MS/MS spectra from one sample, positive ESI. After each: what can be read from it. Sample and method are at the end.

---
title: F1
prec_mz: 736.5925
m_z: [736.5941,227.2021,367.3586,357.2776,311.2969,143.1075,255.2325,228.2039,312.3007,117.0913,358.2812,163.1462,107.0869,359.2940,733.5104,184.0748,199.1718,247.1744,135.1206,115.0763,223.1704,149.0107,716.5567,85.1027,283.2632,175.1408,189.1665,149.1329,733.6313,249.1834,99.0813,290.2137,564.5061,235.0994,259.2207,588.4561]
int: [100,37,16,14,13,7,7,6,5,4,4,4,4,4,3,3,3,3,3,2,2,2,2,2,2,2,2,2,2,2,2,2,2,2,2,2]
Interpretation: Low-mass fragments fit 149.1329 C11H17+, 143.1075 C8H15O2+, 117.0913 C6H13O2+, 115.0763 C6H11O2+, 99.0813 C6H11O+. No formula scored well. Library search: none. Eluted at 460 s.

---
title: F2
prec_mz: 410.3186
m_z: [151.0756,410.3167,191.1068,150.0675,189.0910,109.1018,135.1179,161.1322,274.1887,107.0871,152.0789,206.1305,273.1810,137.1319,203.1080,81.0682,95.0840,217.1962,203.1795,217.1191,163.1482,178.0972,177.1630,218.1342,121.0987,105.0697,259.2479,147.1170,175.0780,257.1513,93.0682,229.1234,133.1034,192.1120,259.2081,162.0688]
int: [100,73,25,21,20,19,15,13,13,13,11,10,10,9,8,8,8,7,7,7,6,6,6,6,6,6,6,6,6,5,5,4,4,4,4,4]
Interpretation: Low-mass fragments fit 163.1482 C12H19+, 161.1322 C12H17+, 147.1170 C11H15+, 137.1319 C10H17+, 109.1018 C8H13+, 105.0697 C8H9+. Formula candidates: C24H45NO2P+, score 0.10. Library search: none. Eluted at 462 s.

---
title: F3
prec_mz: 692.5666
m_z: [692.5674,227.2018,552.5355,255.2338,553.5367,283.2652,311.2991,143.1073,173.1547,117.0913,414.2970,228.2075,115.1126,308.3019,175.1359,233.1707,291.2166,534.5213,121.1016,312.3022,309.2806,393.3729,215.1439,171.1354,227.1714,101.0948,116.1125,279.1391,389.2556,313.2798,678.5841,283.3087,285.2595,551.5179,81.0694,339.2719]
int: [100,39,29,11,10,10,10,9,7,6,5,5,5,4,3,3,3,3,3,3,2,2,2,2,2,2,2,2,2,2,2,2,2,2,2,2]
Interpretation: Low-mass fragments fit 143.1073 C8H15O2+, 121.1016 C9H13+, 117.0913 C6H13O2+, 115.1126 C7H15O+. No formula scored well. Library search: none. Eluted at 468 s.

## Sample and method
Organism or sample type: Homo sapiens
Instrument: maXis
Study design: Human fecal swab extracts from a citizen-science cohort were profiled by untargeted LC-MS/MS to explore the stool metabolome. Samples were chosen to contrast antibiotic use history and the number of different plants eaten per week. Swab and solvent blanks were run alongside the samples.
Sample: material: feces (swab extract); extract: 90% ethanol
Title: AMG 500 09202016
